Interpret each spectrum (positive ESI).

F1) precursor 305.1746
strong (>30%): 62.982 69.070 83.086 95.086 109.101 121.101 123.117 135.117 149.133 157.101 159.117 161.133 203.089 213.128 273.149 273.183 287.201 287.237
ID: Neutral losses: CH4O to 273.149, C6H10O4 to 159.117. Ion formula probably C18H25O4+. This scan alone may not settle the call. Retention 1188 s.

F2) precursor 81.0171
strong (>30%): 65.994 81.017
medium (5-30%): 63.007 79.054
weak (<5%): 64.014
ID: Neutral losses: H2O to 63.007. Retention 1185 s.

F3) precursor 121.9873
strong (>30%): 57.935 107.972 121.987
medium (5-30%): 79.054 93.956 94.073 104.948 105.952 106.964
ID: Likely inorganic or metal-containing ion. Retention 1182 s.

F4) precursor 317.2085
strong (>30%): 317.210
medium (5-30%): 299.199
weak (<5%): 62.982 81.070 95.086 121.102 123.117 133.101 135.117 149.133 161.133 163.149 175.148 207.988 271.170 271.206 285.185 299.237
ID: Neutral losses: H2O to 299.199. Ion formula probably C18H30NaO3+. Retention 1187 s.

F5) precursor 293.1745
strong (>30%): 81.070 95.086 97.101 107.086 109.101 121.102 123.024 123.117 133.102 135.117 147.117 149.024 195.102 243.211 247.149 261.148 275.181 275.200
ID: Neutral losses: CH4O to 261.148, C6H10O4 to 147.117. Ion formula probably C17H25O4+. Retention 1177 s.

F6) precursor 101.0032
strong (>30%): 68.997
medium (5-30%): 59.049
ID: The ion is C2H6NaOS+. This ion alone may not settle the call. Some main peaks are unassigned, so the spectrum may be mixed. Retention 1180 s.

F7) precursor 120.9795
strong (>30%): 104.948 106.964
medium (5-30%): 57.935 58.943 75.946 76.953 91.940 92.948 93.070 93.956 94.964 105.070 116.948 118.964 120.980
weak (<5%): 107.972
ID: Likely inorganic or metal-containing ion. Retention 1186 s.

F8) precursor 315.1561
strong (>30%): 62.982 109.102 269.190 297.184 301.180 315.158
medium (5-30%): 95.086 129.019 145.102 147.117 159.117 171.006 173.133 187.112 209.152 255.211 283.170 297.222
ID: Ion formula probably C17H24NaO4+. This scan alone may not settle the call. Retention 1181 s.

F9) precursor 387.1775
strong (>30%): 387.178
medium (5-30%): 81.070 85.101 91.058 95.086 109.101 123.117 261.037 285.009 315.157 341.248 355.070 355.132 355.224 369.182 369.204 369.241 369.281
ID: Ion formula probably C20H28NaO6+. Retention 1177 s.

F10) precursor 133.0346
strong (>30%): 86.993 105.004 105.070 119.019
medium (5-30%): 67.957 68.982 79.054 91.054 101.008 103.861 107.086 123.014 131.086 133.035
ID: Reads as magnesium adduct ion (MgC3H9O4+). Retention 1176 s.

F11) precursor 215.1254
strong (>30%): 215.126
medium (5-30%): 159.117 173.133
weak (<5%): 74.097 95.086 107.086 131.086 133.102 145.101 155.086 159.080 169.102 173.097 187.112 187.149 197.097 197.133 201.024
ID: Low-mass fragments fit 74.097 C4H12N+. Retention 1188 s.

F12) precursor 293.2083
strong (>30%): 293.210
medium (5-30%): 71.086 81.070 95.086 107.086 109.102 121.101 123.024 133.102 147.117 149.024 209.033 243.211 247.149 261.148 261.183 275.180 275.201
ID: Neutral losses: CH4O to 261.183. Ion formula probably C16H30NaO3+. This ion alone may not settle the call. Retention 1174 s.

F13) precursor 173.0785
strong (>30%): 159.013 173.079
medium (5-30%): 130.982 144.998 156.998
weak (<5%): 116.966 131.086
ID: Ion formula probably C6H14NaO4+. This ion alone may not settle the call. Retention 1179 s.

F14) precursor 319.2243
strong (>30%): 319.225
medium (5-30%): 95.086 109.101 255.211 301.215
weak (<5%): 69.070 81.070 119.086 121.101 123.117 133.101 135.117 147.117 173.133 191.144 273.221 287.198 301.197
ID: Neutral losses: H2O to 301.215, CH4O to 287.198. Ion formula probably C18H32NaO3+. This scan alone may not settle the call. Retention 1193 s.

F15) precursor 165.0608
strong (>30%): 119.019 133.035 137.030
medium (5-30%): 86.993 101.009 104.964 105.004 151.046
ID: Reads as magnesium adduct ion (MgC4H13O5+). Retention 1191 s.

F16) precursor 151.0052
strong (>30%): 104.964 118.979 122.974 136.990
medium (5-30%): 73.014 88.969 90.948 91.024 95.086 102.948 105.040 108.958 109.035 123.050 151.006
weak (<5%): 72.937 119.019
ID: Reads as iron adduct ion (FeC3H11O3+). Retention 1181 s.

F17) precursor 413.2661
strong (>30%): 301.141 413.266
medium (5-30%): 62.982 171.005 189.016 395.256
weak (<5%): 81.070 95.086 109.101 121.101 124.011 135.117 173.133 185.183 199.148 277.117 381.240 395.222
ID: Neutral losses: H2O to 395.256, CH4O to 381.240. Tentatively Diisooctyl phthalate, CC(C)CCCCCOC(=O)c1ccccc1C(=O)OCCCCCC(C)C or a related isomer (C24H38O4, [M+Na]+). Class: Benzene and substituted derivatives. Retention 1187 s.
Ranked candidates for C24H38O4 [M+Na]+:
- Dioctyl Phthalate, CCCCCCCCOC(=O)c1ccccc1C(=O)OCCCCCCCC, p=30%
- Diisooctyl phthalate, CC(C)CCCCCOC(=O)c1ccccc1C(=O)OCCCCCC(C)C, p=22%
- CCCCCCC(C)OC(=O)c1ccccc1C(=O)OC(C)CCCCCC, p=6%
- other, p=42%

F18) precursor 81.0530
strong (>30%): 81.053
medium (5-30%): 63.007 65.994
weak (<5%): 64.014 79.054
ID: Ion formula probably C5H6N+. The selected precursor is its M+1 isotope peak. Retention 1185 s.

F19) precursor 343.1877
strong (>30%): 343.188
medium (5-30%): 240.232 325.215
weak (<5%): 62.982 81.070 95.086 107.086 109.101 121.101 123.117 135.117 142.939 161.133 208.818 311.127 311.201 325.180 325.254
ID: Ion formula probably C19H28NaO4+. This ion alone may not settle the call. Retention 1175 s.

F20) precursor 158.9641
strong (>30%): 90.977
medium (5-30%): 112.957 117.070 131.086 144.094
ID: Likely inorganic or metal-containing ion. Retention 1188 s.

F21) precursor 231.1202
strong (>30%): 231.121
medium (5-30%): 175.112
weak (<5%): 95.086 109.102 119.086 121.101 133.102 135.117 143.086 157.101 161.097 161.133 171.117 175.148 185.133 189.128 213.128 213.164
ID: Low-mass fragments fit 171.117 C13H15+, 157.101 C12H13+, 95.086 C7H11+. Retention 1174 s.

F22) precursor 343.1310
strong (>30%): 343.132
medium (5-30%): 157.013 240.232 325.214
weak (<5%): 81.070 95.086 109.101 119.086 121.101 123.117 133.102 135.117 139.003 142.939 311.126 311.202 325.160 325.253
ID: Low-mass fragments fit 109.101 C8H13+, 95.086 C7H11+, 81.070 C6H9+. Retention 1180 s.

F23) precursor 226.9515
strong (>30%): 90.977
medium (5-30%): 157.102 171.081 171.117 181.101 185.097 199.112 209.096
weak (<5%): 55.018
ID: Reads as salt cluster ion (C3HO4F3Na3+). Retention 1193 s.

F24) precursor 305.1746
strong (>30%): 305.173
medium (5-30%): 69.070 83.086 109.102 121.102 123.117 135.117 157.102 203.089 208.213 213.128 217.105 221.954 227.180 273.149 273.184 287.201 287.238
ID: Neutral losses: CH4O to 273.149. Ion formula probably C18H25O4+. This scan alone may not settle the call. Retention 1177 s.
Ranked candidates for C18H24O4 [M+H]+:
- CCC1(C)OC1CCC(C)=CCOc1ccc2c(c1)OCO2, p=9%
- CC(=CCOc1ccc2c(c1)OCO2)CCC1(C)OC1(C)C, p=7%
- CCC(=CCOc1ccc2c(c1)OCO2)CCC1OC1(C)C, p=3%
- other, p=81%

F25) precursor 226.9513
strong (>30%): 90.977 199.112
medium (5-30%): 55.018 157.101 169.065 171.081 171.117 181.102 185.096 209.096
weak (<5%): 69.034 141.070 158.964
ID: Reads as salt cluster ion (C3HO4F3Na3+). Retention 1182 s.

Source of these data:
Instrument: Q Exactive HF
Preparation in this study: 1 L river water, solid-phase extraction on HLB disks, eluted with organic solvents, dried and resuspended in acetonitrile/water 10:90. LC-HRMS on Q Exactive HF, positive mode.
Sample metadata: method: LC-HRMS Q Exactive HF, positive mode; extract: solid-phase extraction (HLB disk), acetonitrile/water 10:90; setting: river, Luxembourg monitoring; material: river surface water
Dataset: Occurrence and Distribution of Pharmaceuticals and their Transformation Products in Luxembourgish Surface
